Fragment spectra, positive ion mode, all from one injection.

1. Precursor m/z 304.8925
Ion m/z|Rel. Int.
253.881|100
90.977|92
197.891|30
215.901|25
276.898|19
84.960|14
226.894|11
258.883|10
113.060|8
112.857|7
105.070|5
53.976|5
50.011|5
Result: Reads as inorganic or metal-containing ion. Retention 413 s.

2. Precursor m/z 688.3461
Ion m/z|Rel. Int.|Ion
385.274|100|C25H37O3+
86.060|48|C4H8NO+
152.071|38|C8H10NO2+
184.073|26|C5H15NO4P+
188.092|25|C8H14NO4+
79.054|16|C6H7+
170.081|15|C8H12NO3+
110.060|15|C6H8NO+
122.060|12|C7H8NO+
140.070|10|C7H10NO2+
107.086|10|C8H11+
386.279|10|
93.070|10|C7H9+
91.054|9|C7H7+
131.085|9|C10H11+
95.085|9|C7H11+
67.055|9|C5H7+
586.292|9|C32H45NO7P+
97.028|9|C5H5O2+
119.086|8|C9H11+
537.447|8|
262.005|7|
Result: Tentatively CCC=CCC=CCC=CCC=CCC=CCC=CCCC(=O)OC(CO)COP(=O)(O)OCCNCC1(O)OCC(O)C(O)C1O or a related isomer (C33H54NO12P, [M+H]+). Retention 415 s.
Possible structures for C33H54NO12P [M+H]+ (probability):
CCC=CCC=CCC=CCC=CCC=CCC=CCCC(=O)OCC(O)COP(=O)(O)OCCNCC1(O)OCC(O)C(O)C1O 30%
CCC=CCC=CCC=CCC=CCC=CCC=CCCC(=O)OC(CO)COP(=O)(O)OCCNCC1(O)OCC(O)C(O)C1O 29%
other 41%

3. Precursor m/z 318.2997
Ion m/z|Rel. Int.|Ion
318.300|100|C18H40NO3+ precursor
270.279|39|C17H36NO+ loss of CH4O2
272.854|12|
122.081|11|C4H12NO3+
88.076|10|C4H10NO+
244.858|5|
254.844|4|
74.060|4|C3H8NO+
56.050|4|C3H6N+
121.101|3|C9H13+
58.066|3|C3H8N+
293.038|3|
234.133|3|
57.070|3|C4H9+
188.094|3|
123.058|2|
Result: Tentative composition C18H40NO3+. Retention 415 s.

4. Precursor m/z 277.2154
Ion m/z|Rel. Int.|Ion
277.216|100|C18H29O2+ precursor
213.922|43|
93.070|41|C7H9+
107.086|30|C8H11+
135.116|27|C10H15+
95.086|26|C7H11+
71.086|23|C5H11+
81.070|22|C6H9+
121.101|21|C9H13+
163.112|19|C11H15O+
67.055|18|C5H7+
79.054|18|C6H7+
259.205|17|C18H27O+ loss of H2O
253.879|17|
119.086|16|C9H11+
99.080|15|C6H11O+
149.132|14|C11H17+
91.054|14|C7H7+
161.132|13|C12H17+
149.096|9|C10H13O+
165.054|9|
147.117|9|C11H15+
Result: The ion is C18H29O2+. Retention 417 s.

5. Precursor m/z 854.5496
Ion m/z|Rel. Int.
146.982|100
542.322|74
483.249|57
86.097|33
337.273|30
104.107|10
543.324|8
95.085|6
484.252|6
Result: Fragments with one fitting formula: 104.107 C5H14NO+, 95.085 C7H11+, 86.097 C5H12N+. Possible markers: 86.097 (leucine or isoleucine immonium). Retention 419 s.

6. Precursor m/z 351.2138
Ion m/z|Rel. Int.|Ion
351.214|100|C18H32NaO5+ precursor
307.224|11|C17H32NaO3+ loss of CO2
308.226|1|
90.977|1|
95.085|1|C7H11+
333.732|1|
240.055|1|
69.045|1|
59.952|1|
Result: Tentative composition C18H32NaO5+. This scan alone may not settle the call. Retention 421 s.

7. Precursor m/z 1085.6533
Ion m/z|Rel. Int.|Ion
104.107|100|C5H14NO+
483.249|17|
86.096|16|C5H12N+
542.322|15|
507.248|13|
566.322|12|
146.982|10|C2H5NaO4P+
120.081|5|C8H10N+
136.076|4|C8H10NO+
Result: Tentative composition C54H100N2NaO14P2+. Retention 427 s.

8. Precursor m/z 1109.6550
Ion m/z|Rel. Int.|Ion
104.107|100|C5H14NO+
120.081|23|C8H10N+
507.248|18|
86.097|16|C5H12N+
72.081|16|C4H10N+
136.076|15|C8H10NO+
129.102|15|C6H13N2O+
84.081|8|C5H10N+
566.320|7|
70.066|6|C4H8N+
146.982|5|C2H5NaO4P+
84.044|5|C4H6NO+
483.251|4|
254.221|4|
410.430|4|
Result: Tentative composition C56H100N2NaO14P2+. Retention 427 s.

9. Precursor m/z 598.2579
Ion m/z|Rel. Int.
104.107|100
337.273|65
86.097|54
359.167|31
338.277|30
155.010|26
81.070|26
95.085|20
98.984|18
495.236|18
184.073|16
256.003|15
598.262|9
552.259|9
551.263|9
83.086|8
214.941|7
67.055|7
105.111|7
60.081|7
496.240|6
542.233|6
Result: Fragments with one fitting formula: 104.107 C5H14NO+, 95.085 C7H11+, 86.097 C5H12N+, 83.086 C6H11+, 81.070 C6H9+, 67.055 C5H7+, 60.081 C3H10N+. Possible markers: 104.107 (choline). Retention 428 s.

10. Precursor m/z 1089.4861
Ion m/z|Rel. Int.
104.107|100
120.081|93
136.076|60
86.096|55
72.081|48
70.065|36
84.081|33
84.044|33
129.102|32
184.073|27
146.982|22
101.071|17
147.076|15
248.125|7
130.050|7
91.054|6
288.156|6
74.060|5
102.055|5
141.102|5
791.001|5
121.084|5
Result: Fragments with one fitting formula: 147.076 C5H11N2O3+, 141.102 C7H13N2O+, 136.076 C8H10NO+, 130.050 C5H8NO3+, 129.102 C6H13N2O+, 120.081 C8H10N+, 104.107 C5H14NO+, 102.055 C4H8NO2+, 101.071 C4H9N2O+, 91.054 C7H7+, 86.096 C5H12N+, 84.081 C5H10N+, 84.044 C4H6NO+, 74.060 C3H8NO+, 72.081 C4H10N+, 70.065 C4H8N+. Possible markers: 136.076 (tyrosine immonium), 120.081 (phenylalanine immonium), 104.107 (choline). Retention 429 s.

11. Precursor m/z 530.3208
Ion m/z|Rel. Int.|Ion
104.107|100|C5H14NO+
471.249|36|C22H41NaO7P+ loss of C3H9N
86.096|24|C5H12N+
146.982|18|C2H5NaO4P+
530.322|10|C25H50NNaO7P+ precursor
184.073|9|
325.275|7|C20H37O3+
72.081|6|C4H10N+
Result: Tentatively the lipid LPC 17:1 (C25H50NO7P, [M+Na]+). Retention 429 s.

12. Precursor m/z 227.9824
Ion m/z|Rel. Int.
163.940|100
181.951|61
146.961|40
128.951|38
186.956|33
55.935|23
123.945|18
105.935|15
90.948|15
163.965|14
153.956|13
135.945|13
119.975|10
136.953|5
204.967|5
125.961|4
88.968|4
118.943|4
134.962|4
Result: Reads as inorganic or metal-containing ion. Retention 434 s.

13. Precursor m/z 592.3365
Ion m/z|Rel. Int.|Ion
104.107|100|C5H14NO+
533.264|32|C27H43NaO7P+ loss of C3H9N
86.096|24|C5H12N+
146.982|14|C2H5NaO4P+
184.073|5|
592.338|5|C30H52NNaO7P+ precursor
325.038|5|
59.073|5|
534.265|4|
Result: Likely the lipid LPC 22:5 (C30H52NO7P, [M+Na]+). Retention 435 s.

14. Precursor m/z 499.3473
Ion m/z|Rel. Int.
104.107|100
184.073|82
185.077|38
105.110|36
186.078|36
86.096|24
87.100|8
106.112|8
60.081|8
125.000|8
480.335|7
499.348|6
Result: Fragments with one fitting formula: 104.107 C5H14NO+, 86.096 C5H12N+, 60.081 C3H10N+. Possible markers: 104.107 (choline). Retention 437 s.

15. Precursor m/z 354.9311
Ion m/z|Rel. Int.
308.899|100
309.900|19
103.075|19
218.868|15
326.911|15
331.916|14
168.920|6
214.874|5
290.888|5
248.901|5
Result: Reads as inorganic or metal-containing ion. Retention 443 s.

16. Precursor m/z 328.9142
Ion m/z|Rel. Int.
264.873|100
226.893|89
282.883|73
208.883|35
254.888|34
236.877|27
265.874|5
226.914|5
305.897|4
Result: Reads as inorganic or metal-containing ion. Retention 444 s.

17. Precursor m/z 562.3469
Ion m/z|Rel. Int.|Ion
104.107|100|C5H14NO+
503.275|36|C23H45NaO8P+ loss of C3H9N
86.096|18|C5H12N+
184.073|9|
Result: Tentatively the lipid LPC 18:0;O (C26H54NO8P, [M+Na]+). Retention 445 s.

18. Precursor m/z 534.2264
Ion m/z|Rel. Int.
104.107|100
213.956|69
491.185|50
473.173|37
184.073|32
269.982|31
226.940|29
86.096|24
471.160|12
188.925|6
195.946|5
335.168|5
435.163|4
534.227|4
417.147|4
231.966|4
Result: Fragments with one fitting formula: 104.107 C5H14NO+, 86.096 C5H12N+. Possible markers: 104.107 (choline). Retention 445 s.

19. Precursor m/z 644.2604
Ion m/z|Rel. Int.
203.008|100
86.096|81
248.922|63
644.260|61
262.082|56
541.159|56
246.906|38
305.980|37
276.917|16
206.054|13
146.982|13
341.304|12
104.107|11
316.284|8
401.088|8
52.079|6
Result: Fragments with one fitting formula: 104.107 C5H14NO+, 86.096 C5H12N+. Possible markers: 86.096 (leucine or isoleucine immonium). Retention 452 s.

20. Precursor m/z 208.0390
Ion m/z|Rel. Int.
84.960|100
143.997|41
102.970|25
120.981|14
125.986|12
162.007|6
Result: Probably not a sample metabolite as such: calcium adduct ion, CaC7H10N3O2+. Retention 455 s.

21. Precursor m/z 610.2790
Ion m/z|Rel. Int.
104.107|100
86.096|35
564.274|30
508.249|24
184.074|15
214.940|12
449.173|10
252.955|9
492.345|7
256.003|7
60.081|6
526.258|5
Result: Losses from the precursor: CH2O2 to 564.274. Fragments with one fitting formula: 104.107 C5H14NO+, 86.096 C5H12N+, 60.081 C3H10N+. Possible markers: 104.107 (choline). Retention 456 s.

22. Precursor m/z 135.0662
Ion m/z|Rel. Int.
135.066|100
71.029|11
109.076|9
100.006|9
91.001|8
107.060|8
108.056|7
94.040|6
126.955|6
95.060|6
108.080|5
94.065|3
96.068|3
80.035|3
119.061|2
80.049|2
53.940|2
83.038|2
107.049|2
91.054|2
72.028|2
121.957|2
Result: Tentative composition C6H7N4+. Retention 460 s.

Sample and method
Species: Homo sapiens
MS platform: Q Exactive
Method: Kinetex 1.7 um C18
Material: serum (NIST SRM 1950)
Dose: dilution factor 1
Extract: 80% ethanol
Data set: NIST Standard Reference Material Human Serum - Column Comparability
